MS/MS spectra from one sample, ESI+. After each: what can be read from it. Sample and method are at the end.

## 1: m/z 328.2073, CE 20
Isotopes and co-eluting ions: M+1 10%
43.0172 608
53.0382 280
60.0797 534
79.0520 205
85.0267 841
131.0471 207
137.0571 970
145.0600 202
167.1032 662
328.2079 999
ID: Best ion formula, uncertain: C17H30NO5+. This scan alone may not settle the call. (p = 0.73). Elutes at 7.4 min.
Fragment ions: 328.2079 precursor; 137.0571 C8H9O2+; 131.0471 C9H7O+; 85.0267 C4H5O2+; 79.0520 C6H7+; 60.0797 C3H10N+; 53.0382 C4H5+; 43.0172 C2H3O+

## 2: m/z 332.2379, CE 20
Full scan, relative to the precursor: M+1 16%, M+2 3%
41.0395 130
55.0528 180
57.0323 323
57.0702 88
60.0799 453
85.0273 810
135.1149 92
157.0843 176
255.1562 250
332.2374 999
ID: Best ion formula, uncertain: C17H34NO5+. This scan alone may not settle the call. (p = 0.77). Elutes at 7.4 min.
Fragment ions: 255.1562 C14H23O4+ (C3H11NO lost); 157.0843 C8H13O3+; 135.1149 C10H15+; 85.0273 C4H5O2+; 60.0799 C3H10N+; 57.0702 C4H9+; 57.0323 C3H5O+; 55.0528 C4H7+; 41.0395 C3H5+

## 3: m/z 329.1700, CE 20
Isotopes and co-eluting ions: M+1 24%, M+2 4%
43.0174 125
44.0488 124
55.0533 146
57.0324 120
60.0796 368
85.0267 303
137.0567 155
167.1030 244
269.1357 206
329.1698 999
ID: Best ion formula, uncertain: C20H25O4+. This scan alone may not settle the call. Elutes at 7.4 min.

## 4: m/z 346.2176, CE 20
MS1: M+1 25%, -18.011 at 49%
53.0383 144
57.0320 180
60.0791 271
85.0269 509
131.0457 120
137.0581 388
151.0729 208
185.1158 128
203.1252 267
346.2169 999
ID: Tentatively the lipid CAR 10:1;O2 (C17H31NO6, [M+H]+). This scan alone may not settle the call. (p = 0.66). Elutes at 7.4 min.
Fragment ions: 346.2169 precursor; 203.1252 C10H19O4+; 185.1158 C10H17O3+; 151.0729 C9H11O2+; 137.0581 C8H9O2+; 85.0269 C4H5O2+; 60.0791 C3H10N+; 57.0320 C3H5O+; 53.0383 C4H5+

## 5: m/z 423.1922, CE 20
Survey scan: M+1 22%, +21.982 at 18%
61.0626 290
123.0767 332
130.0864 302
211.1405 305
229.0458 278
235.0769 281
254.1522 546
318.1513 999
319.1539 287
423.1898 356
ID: By mass alone: 61.0626 C3H9O+. No confident formula. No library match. Elutes at 7.4 min.

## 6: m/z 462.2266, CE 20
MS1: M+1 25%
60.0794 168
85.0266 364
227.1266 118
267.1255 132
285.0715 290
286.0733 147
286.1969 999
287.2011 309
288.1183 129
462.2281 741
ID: Best ion formula, uncertain: C21H36NO10+. This scan alone may not settle the call. (p = 0.77). Elutes at 7.4 min.
Fragment ions: 462.2281 precursor; 286.1969 C15H28NO4+; 286.0733 C8H16NO10+; 227.1266 C12H19O4+; 85.0266 C4H5O2+; 60.0794 C3H10N+

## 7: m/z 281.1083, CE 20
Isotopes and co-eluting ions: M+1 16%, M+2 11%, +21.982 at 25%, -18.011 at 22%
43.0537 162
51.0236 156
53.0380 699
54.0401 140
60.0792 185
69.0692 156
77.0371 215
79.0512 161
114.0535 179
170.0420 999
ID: By mass alone: 69.0692 C5H9+, 60.0792 C3H10N+, 51.0236 C4H3+, 43.0537 C3H7+. No confident formula. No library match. Elutes at 7.5 min.

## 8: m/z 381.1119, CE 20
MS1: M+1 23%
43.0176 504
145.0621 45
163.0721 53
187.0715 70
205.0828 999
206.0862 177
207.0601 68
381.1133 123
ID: Best ion formula, uncertain: C18H21O9+. (p = 0.68). Elutes at 7.5 min.
Fragment ions: 381.1133 precursor; 205.0828 C12H13O3+; 43.0176 C2H3O+

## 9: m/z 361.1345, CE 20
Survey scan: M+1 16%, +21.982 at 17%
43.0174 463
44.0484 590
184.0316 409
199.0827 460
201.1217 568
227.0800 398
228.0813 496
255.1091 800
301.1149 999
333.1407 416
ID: Losses from the precursor: CO to 333.1407, C2H4O2 to 301.1149, C6H10O5 to 199.0827. By mass alone: 44.0484 C2H6N+, 43.0174 C2H3O+. Formula candidates: C18H21N2O6+, score 0.22; C13H21N4O8+, score 0.17. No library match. Elutes at 7.5 min.

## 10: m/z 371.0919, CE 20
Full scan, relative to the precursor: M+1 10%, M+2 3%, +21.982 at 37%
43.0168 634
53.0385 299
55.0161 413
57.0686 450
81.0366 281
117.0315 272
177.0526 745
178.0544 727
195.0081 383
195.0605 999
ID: Losses from the precursor: C6H8O6 to 195.0605. By mass alone: 57.0686 C4H9+, 55.0161 C3H3O+, 43.0168 C2H3O+. No confident formula. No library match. Elutes at 7.5 min.

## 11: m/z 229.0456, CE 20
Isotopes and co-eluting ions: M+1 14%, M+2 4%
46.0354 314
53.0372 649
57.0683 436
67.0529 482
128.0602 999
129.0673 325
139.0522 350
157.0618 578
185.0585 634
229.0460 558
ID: Best ion formula, uncertain: C13H9O4+. This scan alone may not settle the call. Elutes at 7.5 min.

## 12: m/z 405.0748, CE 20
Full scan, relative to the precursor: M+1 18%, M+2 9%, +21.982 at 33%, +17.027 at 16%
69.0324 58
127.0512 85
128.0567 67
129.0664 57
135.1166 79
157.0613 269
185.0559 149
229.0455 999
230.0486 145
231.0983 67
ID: Best ion formula, uncertain: C19H17O10+. This scan alone may not settle the call. Some main peaks are unassigned, so the spectrum may be mixed. Elutes at 7.5 min.

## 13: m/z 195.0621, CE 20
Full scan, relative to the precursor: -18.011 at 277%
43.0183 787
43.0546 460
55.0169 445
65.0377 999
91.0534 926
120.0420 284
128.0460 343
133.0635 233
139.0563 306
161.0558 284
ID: Best ion formula, uncertain: C10H11O4+. Possibly formed in the source. (p = 0.73). Elutes at 7.5 min.
Fragment ions: 133.0635 C9H9O+ (CH2O3 lost); 91.0534 C7H7+; 65.0377 C5H5+; 55.0169 C3H3O+; 43.0546 C3H7+; 43.0183 C2H3O+

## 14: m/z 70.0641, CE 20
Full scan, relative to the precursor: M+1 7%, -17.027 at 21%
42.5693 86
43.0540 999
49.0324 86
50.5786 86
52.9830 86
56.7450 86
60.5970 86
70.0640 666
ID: The ion is C4H8N+. This scan alone may not settle the call. (p = 0.97). Elutes at 7.5 min.
Fragment ions: 70.0640 precursor; 43.0540 C3H7+ (HCN lost)

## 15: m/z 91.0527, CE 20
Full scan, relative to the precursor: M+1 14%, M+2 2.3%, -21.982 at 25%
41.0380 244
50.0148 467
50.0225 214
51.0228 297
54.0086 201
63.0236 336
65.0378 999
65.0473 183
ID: Formula candidates: C7H7+, score 0.74. Under C7H7+: main product ions: 65.0378 C5H5+, 63.0236 C5H3+, 51.0228 C4H3+, 41.0380 C3H5+. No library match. Elutes at 7.5 min.

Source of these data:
Organism or sample type: Homo sapiens
Mass spectrometer: Bruker TIMS tof MS
Study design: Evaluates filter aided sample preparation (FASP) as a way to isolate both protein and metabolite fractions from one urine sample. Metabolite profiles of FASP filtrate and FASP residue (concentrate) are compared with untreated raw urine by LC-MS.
Extract: untreated raw urine
Material: urine
This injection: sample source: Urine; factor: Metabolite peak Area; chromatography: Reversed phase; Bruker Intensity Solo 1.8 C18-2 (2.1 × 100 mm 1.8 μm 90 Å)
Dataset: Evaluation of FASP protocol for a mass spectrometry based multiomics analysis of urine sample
